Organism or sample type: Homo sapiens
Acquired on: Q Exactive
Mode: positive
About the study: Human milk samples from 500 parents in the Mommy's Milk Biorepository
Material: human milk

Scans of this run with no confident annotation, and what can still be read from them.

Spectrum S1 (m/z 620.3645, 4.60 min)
227.1279 (1000) C12H19O4+
125.0962 (691) C8H13O+
97.1013 (469) C7H13+
189.1122 (426) C9H17O4+
171.1016 (239) C9H15O3+
397.2223 (222) C21H33O7+
153.0911 (193) C9H13O2+
415.2328 (187) C21H35O8+
228.1314 (131)
83.0857 (128) C6H11+
107.0856 (124) C8H11+
55.0547 (106) C4H7+
67.0546 (89) C5H7+
245.1384 (87) C12H21O5+
135.0804 (76) C9H11O+
126.0995 (61)
79.0544 (54) C6H7+
416.2363 (49)
398.2261 (47)
190.1155 (47)
69.0339 (43) C4H5O+
379.2113 (42)
93.0699 (34)
111.0805 (34)
143.1067 (33)
98.1046 (32)
Annotation: Ion formula probably C30H54NO12+.

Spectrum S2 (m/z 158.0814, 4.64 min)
72.0811 (1000) C4H10N+ (C3H2O3 lost)
90.9767 (567)
114.0914 (471) C6H12NO+ (CO2 lost)
98.0965 (426)
113.1074 (377)
102.0915 (317) C5H12NO+ (C2O2 lost)
112.0757 (270) C6H10NO+ (CH2O2 lost)
158.0812 (235) precursor
113.9636 (231)
70.0655 (205) C4H8N+ (C3H4O3 lost)
84.0809 (171) C5H10N+ (C2H2O3 lost)
128.9507 (148)
115.1230 (145)
131.9741 (118)
116.1070 (113)
95.0856 (111)
135.9455 (108)
97.0647 (100) C6H9O+ (CH3NO2 lost)
67.0546 (99) C5H7+ (C2H5NO3 lost)
141.1385 (96)
140.0706 (92) C7H10NO2+ (H2O lost)
106.9922 (82)
146.9614 (78)
95.0492 (71) C6H7O+ (CH5NO2 lost)
98.0601 (68) C5H8NO+ (C2H4O2 lost)
57.0704 (66) C4H9+
58.0656 (66) C3H8N+
140.1071 (61)
Annotation: Ion C7H12NO3+, likely [M+H]+ of C7H11NO3; structure open. Confidence 0.79.

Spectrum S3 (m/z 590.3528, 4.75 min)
227.1280 (1000) C12H19O4+
125.0961 (460) C8H13O+
97.1013 (456) C7H13+
189.1120 (444) C9H17O4+
83.0857 (440) C6H11+
213.1121 (364) C11H17O4+
171.1017 (290) C9H15O3+
385.2220 (279) C20H33O7+
109.1012 (236) C8H13+
175.0965 (179) C8H15O4+
245.1377 (151) C12H21O5+
228.1315 (140)
91.8924 (129)
67.0547 (123) C5H7+
383.2070 (118) C20H31O7+
55.0548 (116) C4H7+
157.0861 (99) C8H13O3+
95.0855 (97) C7H11+
123.0806 (95) C8H11O+
91.8900 (90)
401.2160 (88) C20H33O8+
349.7646 (88)
274.0123 (85)
411.3376 (84)
257.9298 (82)
399.2381 (81) C21H35O7+
305.2277 (75)
206.8421 (74)
Annotation: Ion formula probably C29H52NO11+.

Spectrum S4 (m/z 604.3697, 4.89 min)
227.1280 (1000) C12H19O4+
125.0962 (402) C8H13O+
189.1122 (308) C9H17O4+
109.1012 (298) C8H13+
399.2392 (282) C21H35O7+
97.1013 (259) C7H13+
67.0546 (209) C5H7+
397.2216 (192) C21H33O7+
153.0911 (140) C9H13O2+
83.0856 (127) C6H11+
171.1018 (115) C9H15O3+
415.2341 (104) C21H35O8+
107.0858 (84) C8H11+
175.0973 (78) C8H15O4+
424.8743 (73)
230.7387 (66)
404.7750 (66)
425.3081 (65)
231.7919 (65)
81.0700 (64) C6H9+
132.9508 (64)
117.0698 (59) C9H9+
165.9464 (58)
79.0546 (53) C6H7+
95.0608 (53)
Annotation: Ion formula probably C30H54NO11+.

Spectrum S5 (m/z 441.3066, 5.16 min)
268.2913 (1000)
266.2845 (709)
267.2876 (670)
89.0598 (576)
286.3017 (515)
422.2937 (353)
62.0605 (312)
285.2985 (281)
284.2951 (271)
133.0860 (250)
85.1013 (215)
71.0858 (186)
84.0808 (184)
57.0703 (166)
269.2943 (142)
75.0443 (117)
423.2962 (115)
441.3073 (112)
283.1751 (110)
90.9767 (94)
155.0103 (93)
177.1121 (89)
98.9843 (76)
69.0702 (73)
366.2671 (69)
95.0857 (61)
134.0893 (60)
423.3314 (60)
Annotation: By mass alone: 133.0860 C6H13O3+, 95.0857 C7H11+, 89.0598 C4H9O2+, 85.1013 C6H13+, 84.0808 C5H10N+, 75.0443 C3H7O2+, 71.0858 C5H11+, 69.0702 C5H9+, 62.0605 C2H8NO+, 57.0703 C4H9+. Possible markers: 133.0860 (polyethylene glycol unit), 89.0598 (polyethylene glycol unit), 84.0808 (lysine or pipecolate immonium). No formula scored well. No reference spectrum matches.

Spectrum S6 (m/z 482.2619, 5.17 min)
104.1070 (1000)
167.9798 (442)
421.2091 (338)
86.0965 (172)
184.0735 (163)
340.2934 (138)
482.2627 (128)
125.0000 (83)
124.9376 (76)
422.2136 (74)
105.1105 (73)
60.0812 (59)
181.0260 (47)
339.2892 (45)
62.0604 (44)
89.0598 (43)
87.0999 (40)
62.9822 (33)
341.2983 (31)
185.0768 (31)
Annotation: By mass alone: 104.1070 C5H14NO+, 86.0965 C5H12N+, 60.0812 C3H10N+. Possible markers: 104.1070 (choline). No formula scored well. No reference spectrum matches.

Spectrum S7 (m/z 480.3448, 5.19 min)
104.1070 (1000) C5H14NO+
339.2897 (521) C21H39O3+
86.0966 (404) C5H12N+
184.0734 (276) C5H15NO4P+
124.9999 (273) C2H6O4P+
480.3452 (225) precursor
62.0605 (210) C2H8NO+
181.0262 (153) C5H10O5P+
340.2931 (141)
60.0813 (102) C3H10N+
240.0995 (85) C8H19NO5P+
167.9798 (74)
83.0857 (69) C6H11+
95.0856 (67) C7H11+
308.2954 (67) C20H38NO+
69.0702 (61) C5H9+
81.0701 (55) C6H9+
421.2088 (55)
97.1012 (46) C7H13+
155.0105 (46) C3H8O5P+
105.1103 (40)
55.0548 (38)
67.0546 (34)
57.0704 (33)
Annotation: Ion C24H51NO6P+, likely [M+H]+ of C24H50NO6P; structure open. Confidence 0.92.

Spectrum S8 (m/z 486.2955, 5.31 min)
443.2537 (1000) C21H41NaO6P+ (C2H5N lost)
176.9924 (729) C3H7NaO5P+
120.9661 (277)
444.2578 (147)
425.2425 (125) C21H39NaO5P+ (C2H7NO lost)
145.9979 (94) C2H6NNaO3P+
195.0027 (86) C3H9NaO6P+
369.0500 (85)
344.2838 (81)
213.0034 (62)
74.9340 (60)
75.1095 (59)
131.1294 (58)
125.8543 (57)
Annotation: Likely the lipid LPE O-18:2 (C23H46NO6P, [M+Na]+). Confidence 0.89.

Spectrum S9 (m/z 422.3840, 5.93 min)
89.0598 (1000)
133.0860 (604)
239.1491 (255)
57.0704 (227) C4H9+
71.0858 (191) C5H11+
195.1227 (184) C8H19O5+
85.1013 (164) C6H13+
377.3270 (85) C21H45O5+ (C2H7N lost)
151.0964 (71) C6H15O4+
177.1120 (58)
74.0966 (56)
67.0546 (54) C5H7+
97.1011 (48) C7H13+
407.3376 (47)
306.2209 (41)
229.8005 (39)
90.9766 (34)
168.9984 (34)
336.9043 (33)
343.7458 (33)
148.0621 (32)
90.9225 (30)
Annotation: [M+NH4]+ of C23H48O5; a weak lead is 2-[2-[2-(2-pentadecoxyethoxy)ethoxy]ethoxy]ethanol, CCCCCCCCCCCCCCCOCCOCCOCCOCCO or something close to it. Confidence 0.56.
Ranked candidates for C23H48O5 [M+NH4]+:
  2-[2-[2-(2-pentadecoxyethoxy)ethoxy]ethoxy]ethanol, CCCCCCCCCCCCCCCOCCOCCOCCOCCO, p=0.56
  none of these, p=0.44

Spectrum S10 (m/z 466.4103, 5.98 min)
89.0599 (1000)
133.0862 (655)
239.1495 (348) C10H23O6+
294.3160 (319)
311.2948 (260)
368.3532 (229) C23H46NO2+ (C2H10O4 lost)
283.1754 (212)
57.0704 (208) C4H9+
295.3189 (145)
421.3534 (119) C23H49O6+ (C2H7N lost)
62.0605 (111)
177.1123 (107)
312.3257 (95)
71.0859 (82) C5H11+
152.9667 (81)
466.4129 (71) precursor
168.0641 (70)
308.2800 (69)
102.0916 (66)
195.1227 (62) C8H19O5+
97.9614 (60)
82.9958 (59)
149.1714 (58)
58.8884 (49)
Annotation: Ion formula probably C25H56NO6+. Confidence 0.51.

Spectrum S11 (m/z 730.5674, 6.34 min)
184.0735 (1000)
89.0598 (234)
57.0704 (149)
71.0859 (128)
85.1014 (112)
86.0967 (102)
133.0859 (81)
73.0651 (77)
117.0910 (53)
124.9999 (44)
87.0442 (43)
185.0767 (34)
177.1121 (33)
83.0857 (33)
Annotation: By mass alone: 133.0859 C6H13O3+, 117.0910 C6H13O2+, 89.0598 C4H9O2+, 86.0967 C5H12N+, 85.1014 C6H13+, 73.0651 C4H9O+, 71.0859 C5H11+, 57.0704 C4H9+. Possible markers: 89.0598 (polyethylene glycol unit). No formula scored well. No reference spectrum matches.

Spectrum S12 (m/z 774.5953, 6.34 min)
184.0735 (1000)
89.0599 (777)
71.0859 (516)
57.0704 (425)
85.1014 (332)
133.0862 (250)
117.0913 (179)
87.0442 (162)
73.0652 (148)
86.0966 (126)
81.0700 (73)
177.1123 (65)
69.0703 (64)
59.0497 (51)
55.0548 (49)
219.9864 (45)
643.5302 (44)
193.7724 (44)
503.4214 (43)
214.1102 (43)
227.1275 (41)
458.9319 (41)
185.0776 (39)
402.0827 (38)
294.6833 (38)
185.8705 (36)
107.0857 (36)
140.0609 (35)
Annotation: By mass alone: 133.0862 C6H13O3+, 117.0913 C6H13O2+, 89.0599 C4H9O2+, 87.0442 C4H7O2+, 86.0966 C5H12N+, 85.1014 C6H13+, 81.0700 C6H9+, 73.0652 C4H9O+, 71.0859 C5H11+, 69.0703 C5H9+, 57.0704 C4H9+. Possible markers: 133.0862 (polyethylene glycol unit), 89.0599 (polyethylene glycol unit). No formula scored well. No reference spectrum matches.

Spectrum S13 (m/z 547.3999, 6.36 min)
193.0133 (1000) C9H5O5+
305.1387 (750) C17H21O5+
71.0859 (461) C5H11+
57.0704 (348) C4H9+
306.1411 (172)
194.0166 (93)
113.1327 (60) C8H17+
119.0857 (50) C9H11+
475.5535 (35)
236.1231 (34)
403.0592 (34)
109.1015 (33)
219.7821 (33)
72.0891 (32)
135.9249 (31)
182.9149 (31)
Annotation: Ion C33H55O6+, likely [M+H]+ of C33H54O6; structure open. Confidence 0.98.
Ranked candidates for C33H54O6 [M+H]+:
  Tris(2-ethylhexyl)trimellitate, CCCCC(CC)COC(=O)c1ccc(C(=O)OCC(CC)CCCC)c(C(=O)OCC(CC)CCCC)c1, p=0.30
  tris(6-methylheptyl) benzene-1,2,4-tricarboxylate, CC(C)CCCCCOC(=O)c1ccc(C(=O)OCCCCCC(C)C)c(C(=O)OCCCCCC(C)C)c1, p=0.12
  trioctyl benzene-1,2,4-tricarboxylate, CCCCCCCCOC(=O)c1ccc(C(=O)OCCCCCCCC)c(C(=O)OCCCCCCCC)c1, p=0.11
  tris(2-ethylhexyl) benzene-1,2,3-tricarboxylate, CCCCC(CC)COC(=O)c1cccc(C(=O)OCC(CC)CCCC)c1C(=O)OCC(CC)CCCC, p=0.04
  tris(6-methylheptyl) benzene-1,2,3-tricarboxylate, CC(C)CCCCCOC(=O)c1cccc(C(=O)OCCCCCC(C)C)c1C(=O)OCCCCCC(C)C, p=0.04
  none of these, p=0.39

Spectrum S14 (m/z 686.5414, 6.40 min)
89.0598 (1000) C4H9O2+
71.0858 (631) C5H11+
57.0704 (628) C4H9+
85.1013 (405) C6H13+
133.0860 (318) C6H13O3+
117.0910 (272) C6H13O2+
73.0651 (183) C4H9O+
87.0442 (155) C4H7O2+
177.1123 (110) C8H17O4+
271.2637 (83) C17H35O2+
83.0856 (83) C6H11+
97.1013 (82) C7H13+
111.1169 (68) C8H15+
99.1168 (68) C7H15+
69.0702 (64) C5H9+
161.1173 (56) C8H17O3+
131.1068 (48) C7H15O2+
59.0497 (46) C3H7O+
73.0287 (39)
90.0632 (38)
131.0702 (35)
129.0910 (35)
113.1326 (33)
221.1390 (32)
87.0805 (31)
Annotation: [M+NH4]+ of C35H72O11; a weak lead is CCCCCCCCCCCCCCCOCCOCCOCCOCCOCCOCCOCCOCCOCCOCCO or something close to it. Class: Organooxygen compounds. Confidence 0.52.
Ranked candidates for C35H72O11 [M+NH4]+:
  CCCCCCCCCCCCCCCOCCOCCOCCOCCOCCOCCOCCOCCOCCOCCO, p=0.40
  none of these, p=0.60

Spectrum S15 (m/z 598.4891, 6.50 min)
89.0598 (1000)
57.0704 (731) C4H9+
71.0859 (625) C5H11+
85.1013 (439) C6H13+
87.0442 (165) C4H7O2+
133.0860 (163)
73.0651 (142) C4H9O+
117.0911 (135) C6H13O2+
69.0703 (99) C5H9+
177.1124 (93)
97.1013 (69) C7H13+
271.2630 (67) C17H35O2+
59.0497 (64) C3H7O+
83.0857 (60) C6H11+
111.1169 (47) C8H15+
90.0631 (37)
55.0547 (37)
86.1046 (31)
Annotation: [M+NH4]+ of C31H64O9; a weak lead is CCCCCCCCCCCCCCCOCCOCCOCCOCCOCCOCCOCCOCCO or something close to it. Confidence 0.62.
Ranked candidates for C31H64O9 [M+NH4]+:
  CCCCCCCCCCCCCCCOCCOCCOCCOCCOCCOCCOCCOCCO, p=0.62
  none of these, p=0.38

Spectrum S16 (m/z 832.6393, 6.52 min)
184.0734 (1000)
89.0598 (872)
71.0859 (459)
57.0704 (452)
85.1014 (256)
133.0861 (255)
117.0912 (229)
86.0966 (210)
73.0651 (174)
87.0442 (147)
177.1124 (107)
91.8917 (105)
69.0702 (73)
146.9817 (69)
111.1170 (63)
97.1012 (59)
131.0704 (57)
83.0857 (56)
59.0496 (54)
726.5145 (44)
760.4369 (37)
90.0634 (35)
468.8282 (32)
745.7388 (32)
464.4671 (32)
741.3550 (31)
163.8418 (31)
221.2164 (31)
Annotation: By mass alone: 133.0861 C6H13O3+, 131.0704 C6H11O3+, 117.0912 C6H13O2+, 111.1170 C8H15+, 97.1012 C7H13+, 89.0598 C4H9O2+, 87.0442 C4H7O2+, 86.0966 C5H12N+, 85.1014 C6H13+, 83.0857 C6H11+, 73.0651 C4H9O+, 71.0859 C5H11+, 69.0702 C5H9+, 59.0496 C3H7O+, 57.0704 C4H9+. Possible markers: 133.0861 (polyethylene glycol unit), 89.0598 (polyethylene glycol unit). No formula scored well. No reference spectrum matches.

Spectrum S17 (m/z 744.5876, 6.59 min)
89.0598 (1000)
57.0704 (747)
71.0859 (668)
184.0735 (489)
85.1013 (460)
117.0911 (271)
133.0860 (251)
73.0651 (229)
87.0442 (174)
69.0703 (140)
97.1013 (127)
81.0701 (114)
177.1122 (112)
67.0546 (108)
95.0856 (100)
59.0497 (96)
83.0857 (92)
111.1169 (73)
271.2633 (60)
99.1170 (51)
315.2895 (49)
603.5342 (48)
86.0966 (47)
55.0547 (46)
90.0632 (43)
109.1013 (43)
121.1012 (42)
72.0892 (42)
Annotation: By mass alone: 133.0860 C6H13O3+, 117.0911 C6H13O2+, 111.1169 C8H15+, 99.1170 C7H15+, 97.1013 C7H13+, 95.0856 C7H11+, 89.0598 C4H9O2+, 87.0442 C4H7O2+, 85.1013 C6H13+, 83.0857 C6H11+, 81.0701 C6H9+, 73.0651 C4H9O+, 71.0859 C5H11+, 69.0703 C5H9+, 67.0546 C5H7+, 59.0497 C3H7O+, 57.0704 C4H9+. Possible markers: 133.0860 (polyethylene glycol unit), 89.0598 (polyethylene glycol unit). No formula scored well. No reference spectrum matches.

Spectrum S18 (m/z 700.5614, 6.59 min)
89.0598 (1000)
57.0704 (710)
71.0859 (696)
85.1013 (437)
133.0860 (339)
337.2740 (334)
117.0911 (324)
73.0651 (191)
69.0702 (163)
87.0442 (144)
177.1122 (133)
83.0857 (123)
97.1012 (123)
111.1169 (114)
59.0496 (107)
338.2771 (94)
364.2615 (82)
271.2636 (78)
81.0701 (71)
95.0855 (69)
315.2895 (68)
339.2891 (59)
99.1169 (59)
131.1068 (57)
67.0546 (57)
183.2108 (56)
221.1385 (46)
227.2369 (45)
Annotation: By mass alone: 133.0860 C6H13O3+, 131.1068 C7H15O2+, 117.0911 C6H13O2+, 111.1169 C8H15+, 99.1169 C7H15+, 97.1012 C7H13+, 95.0855 C7H11+, 89.0598 C4H9O2+, 87.0442 C4H7O2+, 85.1013 C6H13+, 83.0857 C6H11+, 81.0701 C6H9+, 73.0651 C4H9O+, 71.0859 C5H11+, 69.0702 C5H9+, 67.0546 C5H7+, 59.0496 C3H7O+, 57.0704 C4H9+. Possible markers: 133.0860 (polyethylene glycol unit), 89.0598 (polyethylene glycol unit). No formula scored well. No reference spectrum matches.

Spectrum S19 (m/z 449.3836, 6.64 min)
71.0859 (1000) C5H11+
57.0704 (982) C4H9+
85.1013 (818) C6H13+
89.0598 (753)
133.0860 (257)
59.0496 (157) C3H7O+
69.0702 (112) C5H9+
72.0892 (100)
97.1013 (96) C7H13+
83.0857 (93) C6H11+
87.0442 (91) C4H7O2+
91.8915 (87)
73.0651 (83) C4H9O+
117.0912 (65) C6H13O2+
99.1169 (62) C7H15+
127.1118 (60) C8H15O+
74.0967 (59)
87.0806 (56) C5H11O+
339.0226 (55)
141.1275 (50) C9H17O+
111.1167 (49) C8H15+
183.2113 (47) C13H27+
284.3380 (47)
101.0600 (45) C5H9O2+
168.8320 (45)
83.9022 (43)
406.9447 (40)
Annotation: [M+H]+ of C25H52O6; a weak lead is CCCCCCCCCCCCCCCOCCOCCOCCOCCOCCO or something close to it. Confidence 0.59.
Ranked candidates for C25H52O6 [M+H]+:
  CCCCCCCCCCCCCCCOCCOCCOCCOCCOCCO, p=0.59
  none of these, p=0.41
